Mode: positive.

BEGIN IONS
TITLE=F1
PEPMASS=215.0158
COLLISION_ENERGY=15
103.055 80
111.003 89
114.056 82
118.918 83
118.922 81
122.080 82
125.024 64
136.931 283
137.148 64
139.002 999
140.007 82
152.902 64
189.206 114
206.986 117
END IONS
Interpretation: Unassigned. RT = 53 s

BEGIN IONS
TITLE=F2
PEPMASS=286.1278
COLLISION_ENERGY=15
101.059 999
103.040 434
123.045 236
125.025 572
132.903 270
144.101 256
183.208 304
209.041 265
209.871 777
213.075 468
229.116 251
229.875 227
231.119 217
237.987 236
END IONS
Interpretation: Tentative composition C13H20NO6+. This scan alone may not settle the call. Much of the strong signal is not assigned to this ion. RT = 97 s

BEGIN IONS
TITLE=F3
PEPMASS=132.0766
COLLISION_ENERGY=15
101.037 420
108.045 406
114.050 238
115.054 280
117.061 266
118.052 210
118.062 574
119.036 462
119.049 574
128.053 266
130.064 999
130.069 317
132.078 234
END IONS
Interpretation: Composition C4H10N3O2+; not identified further. This scan alone may not settle the call. Much of the strong signal is not assigned to this ion. RT = 48 s

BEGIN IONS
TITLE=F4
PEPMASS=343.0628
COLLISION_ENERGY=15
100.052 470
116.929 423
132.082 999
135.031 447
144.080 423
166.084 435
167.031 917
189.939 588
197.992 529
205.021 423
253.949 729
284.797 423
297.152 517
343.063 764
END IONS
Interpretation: Mass differences fit C6H8O6 to 167.031. Fragments with one fitting formula: 132.082 C9H10N+. RT = 85 s

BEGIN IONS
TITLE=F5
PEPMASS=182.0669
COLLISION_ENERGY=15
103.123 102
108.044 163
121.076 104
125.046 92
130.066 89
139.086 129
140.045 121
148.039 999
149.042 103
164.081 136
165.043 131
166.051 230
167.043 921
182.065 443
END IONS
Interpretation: Likely formula C6H7N5O2 ([M+H]+, ion C6H8N5O2+). This scan alone may not settle the call. RT = 89 s.
Annotated peaks: 140.045 = C5H6N3O2+; 125.046 = C4H5N4O+

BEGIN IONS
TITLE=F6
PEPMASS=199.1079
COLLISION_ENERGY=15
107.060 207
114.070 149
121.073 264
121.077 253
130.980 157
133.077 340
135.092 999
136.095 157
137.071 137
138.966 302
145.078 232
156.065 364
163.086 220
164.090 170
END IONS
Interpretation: Tentative composition C9H15N2O3+. RT = 73 s.
Annotated peaks: 163.086 = C9H11N2O+; 156.065 = C7H10NO3+; 137.071 = C7H9N2O+; 135.092 = C8H11N2+; 133.077 = C8H9N2+; 121.077 = C7H9N2+; 107.060 = C6H7N2+

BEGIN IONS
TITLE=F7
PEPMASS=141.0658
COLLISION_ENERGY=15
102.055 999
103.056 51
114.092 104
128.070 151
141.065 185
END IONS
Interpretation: Composition C6H9N2O2+; not identified further. This scan alone may not settle the call. RT = 45 s.
Annotated peaks: 141.065 = C6H9N2O2+ (precursor); 102.055 = C4H8NO2+

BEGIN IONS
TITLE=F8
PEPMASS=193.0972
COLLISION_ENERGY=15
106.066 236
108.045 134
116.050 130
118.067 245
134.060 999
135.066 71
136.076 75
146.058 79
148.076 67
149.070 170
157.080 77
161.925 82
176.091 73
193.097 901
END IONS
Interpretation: Tentatively 3-Hydroxycotinine, CN1C(=O)C(O)CC1c1cccnc1 (C10H12N2O2, [M+H]+). Likely class: Pyridines and derivatives. RT = 56 s.
Annotated peaks: 193.097 = C10H13N2O2+ (precursor); 149.070 = C8H9N2O+; 148.076 = C9H10NO+; 136.076 = C8H10NO+; 134.060 = C8H8NO+; 116.050 = C8H6N+; 108.045 = C6H6NO+; 106.066 = C7H8N+
Ranked candidates for C10H12N2O2 [M+H]+: 3-Hydroxycotinine, CN1C(=O)C(O)CC1c1cccnc1 (56%); 3-hydroxy-1-methyl-5-pyridin-2-ylpyrrolidin-2-one, CN1C(=O)C(O)CC1c1ccccn1 (3%); other (41%)

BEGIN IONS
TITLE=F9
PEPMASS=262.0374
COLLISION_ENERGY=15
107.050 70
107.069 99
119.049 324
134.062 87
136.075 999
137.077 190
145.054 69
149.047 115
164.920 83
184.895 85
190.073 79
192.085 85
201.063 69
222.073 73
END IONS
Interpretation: Tentative composition C9H12NO6S+. The spectrum may be mixed. RT = 69 s.
Annotated peaks: 190.073 = C7H12NO5+; 136.075 = C8H10NO+; 119.049 = C8H7O+; 107.050 = C7H7O+
Ranked candidates for C9H11NO6S [M+H]+: tyrosine O-sulfate, NC(Cc1ccc(OS(=O)(=O)O)cc1)C(=O)O (19%); 2-amino-3-(2-sulfooxyphenyl)propanoic acid, NC(Cc1ccccc1OS(=O)(=O)O)C(=O)O (8%); N-sulfotyrosine, O=C(O)C(Cc1ccc(O)cc1)NS(=O)(=O)O (8%); other (65%)

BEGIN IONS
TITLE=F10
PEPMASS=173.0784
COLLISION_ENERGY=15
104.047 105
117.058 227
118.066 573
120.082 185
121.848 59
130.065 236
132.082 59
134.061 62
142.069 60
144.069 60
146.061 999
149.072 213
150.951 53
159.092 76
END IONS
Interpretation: No annotation. RT = 89 s

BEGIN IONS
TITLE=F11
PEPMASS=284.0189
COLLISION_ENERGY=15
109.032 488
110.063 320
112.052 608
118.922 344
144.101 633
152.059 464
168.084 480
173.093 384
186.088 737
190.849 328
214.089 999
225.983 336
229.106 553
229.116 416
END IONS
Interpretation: Composition C9H11NNaO6S+; not identified further. Another ion of the same compound would help confirm this. Much of the strong signal is not assigned to this ion. RT = 70 s

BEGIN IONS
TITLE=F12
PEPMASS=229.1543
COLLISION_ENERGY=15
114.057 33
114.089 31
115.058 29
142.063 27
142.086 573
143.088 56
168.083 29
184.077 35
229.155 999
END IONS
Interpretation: Tentative composition C11H21N2O3+. RT = 52 s.
Annotated peaks: 229.155 = C11H21N2O3+ (precursor); 142.086 = C7H12NO2+

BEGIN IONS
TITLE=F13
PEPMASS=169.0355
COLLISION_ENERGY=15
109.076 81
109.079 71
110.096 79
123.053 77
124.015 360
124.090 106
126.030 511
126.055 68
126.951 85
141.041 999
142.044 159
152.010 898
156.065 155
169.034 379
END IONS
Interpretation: Likely formula C5H4N4O3 ([M+H]+, ion C5H5N4O3+). This scan alone may not settle the call. RT = 53 s.
Annotated peaks: 169.034 = C5H5N4O3+ (precursor); 141.041 = C4H5N4O2+; 126.030 = C4H4N3O2+; 124.015 = C4H2N3O2+
Ranked candidates for C5H4N4O3 [M+H]+: Uric acid, O=c1[nH]c(=O)c2[nH]c(O)nc2[nH]1 (38%); 2,4-dihydro-1H-pyrazolo[4,3-d]pyrimidine-3,5,7-trione, O=c1[nH]c(=O)c2[nH][nH]c(=O)c2[nH]1 (8%); other (54%)

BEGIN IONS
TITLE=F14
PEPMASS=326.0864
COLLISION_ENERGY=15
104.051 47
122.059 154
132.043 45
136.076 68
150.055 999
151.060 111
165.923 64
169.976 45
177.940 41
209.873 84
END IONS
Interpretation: Tentative composition C14H16NO8+. RT = 81 s.
Annotated peaks: 150.055 = C8H8NO2+; 136.076 = C8H10NO+; 132.043 = C8H6NO+; 122.059 = C7H8NO+; 104.051 = C7H6N+

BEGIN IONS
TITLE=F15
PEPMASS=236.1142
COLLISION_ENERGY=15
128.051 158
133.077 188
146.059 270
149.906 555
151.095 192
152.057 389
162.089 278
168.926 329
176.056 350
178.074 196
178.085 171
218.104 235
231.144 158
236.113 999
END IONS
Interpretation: Tentative composition C10H14N5O2+. The call may need more than this one scan. RT = 74 s

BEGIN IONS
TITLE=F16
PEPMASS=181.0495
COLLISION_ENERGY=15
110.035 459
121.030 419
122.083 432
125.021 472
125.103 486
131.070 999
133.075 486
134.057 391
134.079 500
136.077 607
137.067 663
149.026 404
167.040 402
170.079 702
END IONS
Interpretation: Tentative composition C9H9O4+. Much of the strong signal is not assigned to this ion. The spectrum may be mixed. RT = 82 s

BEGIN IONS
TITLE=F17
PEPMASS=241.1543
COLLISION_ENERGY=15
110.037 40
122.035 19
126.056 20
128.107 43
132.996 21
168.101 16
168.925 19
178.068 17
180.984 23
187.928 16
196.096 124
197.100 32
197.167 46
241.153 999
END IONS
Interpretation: Tentative composition C12H21N2O3+. This scan alone may not settle the call. RT = 72 s

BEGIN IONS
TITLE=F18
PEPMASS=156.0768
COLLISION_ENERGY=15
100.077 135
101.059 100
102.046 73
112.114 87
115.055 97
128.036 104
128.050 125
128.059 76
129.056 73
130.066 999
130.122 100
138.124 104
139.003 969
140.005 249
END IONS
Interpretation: Tentative composition C6H10N3O2+. May be an in-source fragment. Much of the strong signal is not assigned to this ion. RT = 50 s

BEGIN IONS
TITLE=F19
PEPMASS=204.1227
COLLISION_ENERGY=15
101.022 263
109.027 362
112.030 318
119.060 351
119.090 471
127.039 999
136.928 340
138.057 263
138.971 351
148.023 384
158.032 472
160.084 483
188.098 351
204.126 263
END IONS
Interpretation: Tentative composition C9H18NO4+. Much of the strong signal is not assigned to this ion. RT = 54 s

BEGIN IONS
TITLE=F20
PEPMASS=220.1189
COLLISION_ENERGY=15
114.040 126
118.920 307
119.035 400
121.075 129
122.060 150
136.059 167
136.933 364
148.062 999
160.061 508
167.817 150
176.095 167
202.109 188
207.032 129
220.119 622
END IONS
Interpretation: Tentatively Zeatin, CC(=CCNc1nc[nH]c2ncnc1-2)CO (C10H13N5O, [M+H]+). RT = 62 s.
Annotated peaks: 220.119 = C10H14N5O+ (precursor); 202.109 = C10H12N5+; 160.061 = C7H6N5+; 148.062 = C6H6N5+; 122.060 = C7H8NO+; 121.075 = C7H9N2+; 119.035 = C5H3N4+
Ranked candidates for C10H13N5O [M+H]+: Zeatin, CC(=CCNc1nc[nH]c2ncnc1-2)CO (62%); other (38%)

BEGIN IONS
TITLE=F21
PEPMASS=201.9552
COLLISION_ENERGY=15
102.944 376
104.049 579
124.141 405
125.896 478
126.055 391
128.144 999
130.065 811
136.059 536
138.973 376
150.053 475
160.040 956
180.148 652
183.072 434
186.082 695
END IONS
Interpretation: No confident match or formula. RT = 61 s

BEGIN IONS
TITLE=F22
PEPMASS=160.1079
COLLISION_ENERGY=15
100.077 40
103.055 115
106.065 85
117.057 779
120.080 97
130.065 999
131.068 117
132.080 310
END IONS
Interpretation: Tentative composition C6H14N3O2+. This scan alone may not settle the call. Much of the strong signal is not assigned to this ion. RT = 64 s

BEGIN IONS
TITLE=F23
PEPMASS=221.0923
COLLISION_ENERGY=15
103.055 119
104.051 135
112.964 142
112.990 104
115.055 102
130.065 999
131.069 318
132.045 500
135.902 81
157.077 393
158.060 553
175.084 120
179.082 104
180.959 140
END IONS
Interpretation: Tentative composition C11H13N2O3+. RT = 93 s.
Annotated peaks: 179.082 = C9H11N2O2+; 158.060 = C10H8NO+; 157.077 = C10H9N2+; 132.045 = C8H6NO+; 130.065 = C9H8N+; 115.055 = C9H7+; 103.055 = C8H7+
Ranked candidates for C11H12N2O3 [M+H]+: 2-hydroxy-tryptophan, NC(Cc1c(O)[nH]c2ccccc12)C(=O)O (9%); Oxindolylalanine, NC(CC1C(=O)Nc2ccccc21)C(=O)O (3%); other (88%)

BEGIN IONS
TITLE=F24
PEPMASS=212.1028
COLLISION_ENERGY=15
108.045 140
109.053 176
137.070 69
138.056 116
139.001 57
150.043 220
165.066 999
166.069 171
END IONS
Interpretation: Tentative composition C9H14N3O3+. RT = 50 s.
Annotated peaks: 165.066 = C8H9N2O2+; 138.056 = C7H8NO2+; 137.070 = C7H9N2O+; 108.045 = C6H6NO+

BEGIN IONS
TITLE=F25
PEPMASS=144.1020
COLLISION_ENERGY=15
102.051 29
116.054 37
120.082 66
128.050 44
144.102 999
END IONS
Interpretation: Tentative composition C7H14NO2+. RT = 93 s

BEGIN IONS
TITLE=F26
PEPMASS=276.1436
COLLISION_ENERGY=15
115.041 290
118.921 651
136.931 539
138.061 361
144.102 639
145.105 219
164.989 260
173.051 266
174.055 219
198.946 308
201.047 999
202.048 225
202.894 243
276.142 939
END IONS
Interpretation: Mass differences fit C5H8O4 to 144.102. RT = 84 s

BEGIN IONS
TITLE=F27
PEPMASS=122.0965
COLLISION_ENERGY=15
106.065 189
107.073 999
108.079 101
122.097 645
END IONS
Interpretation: Tentatively N,N-Dimethylaniline, CN(C)c1ccccc1 (C8H11N, [M+H]+). RT = 65 s.
Annotated peaks: 122.097 = C8H12N+ (precursor); 106.065 = C7H8N+
Ranked candidates for C8H11N [M+H]+: N,N-Dimethylaniline, CN(C)c1ccccc1 (58%); 2,4,6-Trimethylpyridine, Cc1cc(C)nc(C)c1 (5%); other (37%)

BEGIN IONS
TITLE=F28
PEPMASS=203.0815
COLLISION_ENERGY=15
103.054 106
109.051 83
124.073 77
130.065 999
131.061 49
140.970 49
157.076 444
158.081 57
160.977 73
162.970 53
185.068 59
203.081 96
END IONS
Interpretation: Likely formula C11H10N2O2 ([M+H]+, ion C11H11N2O2+). RT = 92 s.
Annotated peaks: 203.081 = C11H11N2O2+ (precursor); 157.076 = C10H9N2+; 131.061 = C8H7N2+; 130.065 = C9H8N+; 103.054 = C8H7+

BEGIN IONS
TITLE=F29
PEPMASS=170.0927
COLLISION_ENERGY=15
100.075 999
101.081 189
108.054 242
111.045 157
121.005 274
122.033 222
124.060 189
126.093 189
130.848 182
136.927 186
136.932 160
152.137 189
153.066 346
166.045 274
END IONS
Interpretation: Composition C7H12N3O2+; not identified further. This scan alone may not settle the call. RT = 76 s

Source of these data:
MS platform: Waters SYNAPT G2-S
